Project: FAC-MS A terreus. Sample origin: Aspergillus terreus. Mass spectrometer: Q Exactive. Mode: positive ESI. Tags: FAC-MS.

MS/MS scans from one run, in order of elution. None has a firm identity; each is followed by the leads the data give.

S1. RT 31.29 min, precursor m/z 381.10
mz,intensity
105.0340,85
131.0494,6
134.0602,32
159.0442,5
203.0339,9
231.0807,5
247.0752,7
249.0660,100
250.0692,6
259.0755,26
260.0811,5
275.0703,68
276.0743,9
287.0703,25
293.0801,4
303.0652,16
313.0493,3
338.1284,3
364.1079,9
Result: Unknown.

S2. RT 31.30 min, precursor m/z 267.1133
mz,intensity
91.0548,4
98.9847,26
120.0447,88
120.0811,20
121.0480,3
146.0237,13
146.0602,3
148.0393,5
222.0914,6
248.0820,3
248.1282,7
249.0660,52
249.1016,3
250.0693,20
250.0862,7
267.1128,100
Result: Small ions: 148.0393 C8H6NO2+, 120.0811 C8H10N+. Possible markers: 120.0811 (phenylalanine immonium).

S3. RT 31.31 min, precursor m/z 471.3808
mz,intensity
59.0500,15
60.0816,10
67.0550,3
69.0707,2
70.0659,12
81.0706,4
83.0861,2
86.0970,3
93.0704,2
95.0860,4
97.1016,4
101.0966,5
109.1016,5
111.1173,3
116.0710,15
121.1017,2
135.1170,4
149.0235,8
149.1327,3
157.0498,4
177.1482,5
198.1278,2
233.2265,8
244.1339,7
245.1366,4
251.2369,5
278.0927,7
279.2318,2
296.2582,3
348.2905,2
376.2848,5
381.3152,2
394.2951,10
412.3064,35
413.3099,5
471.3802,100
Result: Small ions: 157.0498 C7H9O4+, 149.1327 C11H17+, 135.1170 C10H15+, 121.1017 C9H13+, 116.0710 C5H10NO2+, 111.1173 C8H15+, 109.1016 C8H13+, 101.0966 C6H13O+, 97.1016 C7H13+, 95.0860 C7H11+, 86.0970 C5H12N+, 83.0861 C6H11+.

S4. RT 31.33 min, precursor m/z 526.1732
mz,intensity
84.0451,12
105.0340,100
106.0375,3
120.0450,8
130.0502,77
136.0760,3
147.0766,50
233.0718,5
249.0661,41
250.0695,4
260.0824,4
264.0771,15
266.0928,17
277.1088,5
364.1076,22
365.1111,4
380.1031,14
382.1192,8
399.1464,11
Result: Small ions: 147.0766 C5H11N2O3+, 130.0502 C5H8NO3+.

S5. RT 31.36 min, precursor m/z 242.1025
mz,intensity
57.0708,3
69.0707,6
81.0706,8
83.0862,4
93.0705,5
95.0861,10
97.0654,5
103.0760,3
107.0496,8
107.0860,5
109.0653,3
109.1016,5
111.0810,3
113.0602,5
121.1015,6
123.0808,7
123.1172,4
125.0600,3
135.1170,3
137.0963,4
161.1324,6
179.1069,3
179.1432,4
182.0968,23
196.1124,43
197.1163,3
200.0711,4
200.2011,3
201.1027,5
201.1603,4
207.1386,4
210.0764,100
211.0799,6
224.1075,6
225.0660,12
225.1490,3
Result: Small ions: 123.0808 C8H11O+, 113.0602 C6H9O2+, 109.1016 C8H13+, 107.0496 C7H7O+, 97.0654 C6H9O+, 95.0861 C7H11+.

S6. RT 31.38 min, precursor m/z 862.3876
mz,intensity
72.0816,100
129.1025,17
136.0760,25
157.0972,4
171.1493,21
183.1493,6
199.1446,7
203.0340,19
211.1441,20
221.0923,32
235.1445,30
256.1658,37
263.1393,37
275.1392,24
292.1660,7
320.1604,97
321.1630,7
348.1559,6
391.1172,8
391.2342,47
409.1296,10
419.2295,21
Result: Small ions: 171.1493 C9H19N2O+, 136.0760 C8H10NO+, 129.1025 C6H13N2O+. Possible markers: 136.0760 (tyrosine immonium).

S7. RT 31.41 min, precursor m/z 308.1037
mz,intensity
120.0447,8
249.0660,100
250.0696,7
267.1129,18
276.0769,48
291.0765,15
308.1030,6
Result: Unassigned.

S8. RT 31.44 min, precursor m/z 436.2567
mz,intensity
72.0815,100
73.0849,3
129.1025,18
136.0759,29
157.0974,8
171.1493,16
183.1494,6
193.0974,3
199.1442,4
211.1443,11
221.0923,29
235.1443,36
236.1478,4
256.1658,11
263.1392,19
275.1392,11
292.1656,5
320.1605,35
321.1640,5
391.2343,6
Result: Small ions: 171.1493 C9H19N2O+, 157.0974 C7H13N2O2+, 136.0759 C8H10NO+, 129.1025 C6H13N2O+. Possible markers: 136.0759 (tyrosine immonium).

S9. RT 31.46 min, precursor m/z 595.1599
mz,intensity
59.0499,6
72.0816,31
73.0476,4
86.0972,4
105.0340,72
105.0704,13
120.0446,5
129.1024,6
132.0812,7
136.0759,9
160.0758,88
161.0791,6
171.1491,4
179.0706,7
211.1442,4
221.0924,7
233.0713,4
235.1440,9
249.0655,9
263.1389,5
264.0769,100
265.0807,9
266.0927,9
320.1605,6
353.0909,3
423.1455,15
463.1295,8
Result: Small ions: 160.0758 C10H10NO+, 136.0759 C8H10NO+, 132.0812 C9H10N+, 129.1024 C6H13N2O+, 105.0704 C8H9+.

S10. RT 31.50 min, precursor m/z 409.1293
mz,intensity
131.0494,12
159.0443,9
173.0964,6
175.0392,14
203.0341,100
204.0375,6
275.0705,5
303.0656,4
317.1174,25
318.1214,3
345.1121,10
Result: No confident match or formula.

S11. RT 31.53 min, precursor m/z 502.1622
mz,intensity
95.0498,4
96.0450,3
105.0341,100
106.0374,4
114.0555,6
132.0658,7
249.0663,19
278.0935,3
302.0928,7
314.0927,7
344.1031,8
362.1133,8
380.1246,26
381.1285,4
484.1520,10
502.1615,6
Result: Small ions: 132.0658 C5H10NO3+, 114.0555 C5H8NO2+.

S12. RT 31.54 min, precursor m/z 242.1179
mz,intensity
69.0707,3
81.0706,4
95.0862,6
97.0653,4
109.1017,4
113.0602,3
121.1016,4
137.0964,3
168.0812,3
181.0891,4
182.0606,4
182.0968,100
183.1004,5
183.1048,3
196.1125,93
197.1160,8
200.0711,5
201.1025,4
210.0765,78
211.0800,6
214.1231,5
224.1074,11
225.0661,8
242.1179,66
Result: Small ions: 95.0862 C7H11+.

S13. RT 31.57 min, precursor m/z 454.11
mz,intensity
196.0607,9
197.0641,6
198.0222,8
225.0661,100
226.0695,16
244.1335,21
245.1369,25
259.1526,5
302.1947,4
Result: Unknown.

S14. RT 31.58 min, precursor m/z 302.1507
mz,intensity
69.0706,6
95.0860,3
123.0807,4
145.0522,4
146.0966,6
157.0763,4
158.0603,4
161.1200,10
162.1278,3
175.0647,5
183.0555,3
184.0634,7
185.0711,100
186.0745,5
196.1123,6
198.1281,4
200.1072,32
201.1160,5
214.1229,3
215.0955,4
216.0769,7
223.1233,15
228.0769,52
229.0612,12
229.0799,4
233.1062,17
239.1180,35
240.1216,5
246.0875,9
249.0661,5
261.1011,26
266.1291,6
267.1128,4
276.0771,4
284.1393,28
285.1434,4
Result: Probably not a sample metabolite as such: calcium adduct ion, CaC10H27N2O4Na+.

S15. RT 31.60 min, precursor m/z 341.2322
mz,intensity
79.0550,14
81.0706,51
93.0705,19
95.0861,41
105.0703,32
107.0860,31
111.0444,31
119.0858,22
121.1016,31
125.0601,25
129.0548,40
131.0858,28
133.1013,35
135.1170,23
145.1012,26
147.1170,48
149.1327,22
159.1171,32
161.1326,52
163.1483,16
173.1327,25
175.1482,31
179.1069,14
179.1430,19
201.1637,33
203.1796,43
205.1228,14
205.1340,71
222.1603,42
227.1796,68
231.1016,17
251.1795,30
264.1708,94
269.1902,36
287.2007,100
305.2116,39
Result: Small ions: 163.1483 C12H19+, 161.1326 C12H17+, 149.1327 C11H17+, 147.1170 C11H15+, 135.1170 C10H15+, 133.1013 C10H13+, 131.0858 C10H11+, 129.0548 C6H9O3+, 125.0601 C7H9O2+, 121.1016 C9H13+, 119.0858 C9H11+, 111.0444 C6H7O2+, 107.0860 C8H11+, 105.0703 C8H9+, 95.0861 C7H11+, 93.0705 C7H9+.

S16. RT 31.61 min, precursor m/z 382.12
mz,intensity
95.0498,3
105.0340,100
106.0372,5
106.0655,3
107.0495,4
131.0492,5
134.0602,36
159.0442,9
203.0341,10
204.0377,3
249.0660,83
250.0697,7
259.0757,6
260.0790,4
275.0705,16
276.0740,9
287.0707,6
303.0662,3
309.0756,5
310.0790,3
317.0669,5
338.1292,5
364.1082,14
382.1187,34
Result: No confident match or formula.
